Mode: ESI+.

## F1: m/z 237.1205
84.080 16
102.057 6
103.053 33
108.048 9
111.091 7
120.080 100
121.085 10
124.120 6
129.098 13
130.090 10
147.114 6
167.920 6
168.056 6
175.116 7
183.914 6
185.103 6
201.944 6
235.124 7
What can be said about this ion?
Small ions: 111.091 C6H11N2+, 84.080 C5H10N+. Retention 1.4 min.

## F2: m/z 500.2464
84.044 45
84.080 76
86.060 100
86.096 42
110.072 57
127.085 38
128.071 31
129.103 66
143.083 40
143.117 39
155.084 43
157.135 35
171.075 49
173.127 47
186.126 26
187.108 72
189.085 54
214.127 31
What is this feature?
Small ions: 129.103 C6H13N2O+, 86.096 C5H12N+, 86.060 C4H8NO+, 84.080 C5H10N+, 84.044 C4H6NO+. Retention 2.2 min.

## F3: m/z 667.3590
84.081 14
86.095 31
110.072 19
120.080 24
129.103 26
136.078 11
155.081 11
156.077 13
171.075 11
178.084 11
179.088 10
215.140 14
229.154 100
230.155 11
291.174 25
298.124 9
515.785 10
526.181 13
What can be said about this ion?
Small ions: 129.103 C6H13N2O+, 84.081 C5H10N+. Retention 3.0 min.

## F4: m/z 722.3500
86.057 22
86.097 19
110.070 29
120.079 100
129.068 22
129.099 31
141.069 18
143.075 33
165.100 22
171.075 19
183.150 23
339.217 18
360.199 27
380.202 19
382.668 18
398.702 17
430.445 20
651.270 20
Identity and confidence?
Small ions: 141.069 C11H9+, 86.097 C5H12N+. Retention 3.3 min.

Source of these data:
Acquired on: maXis
This injection: run type: medium control; time: 72 h anaerobic incubation; method: polar C18 reverse phase, positive ESI, maXis Q-ToF; medium: reinforced clostridial medium with bile salts; strain: Collinsella sp. 4_8_47FAA; extract: methanol
Dataset: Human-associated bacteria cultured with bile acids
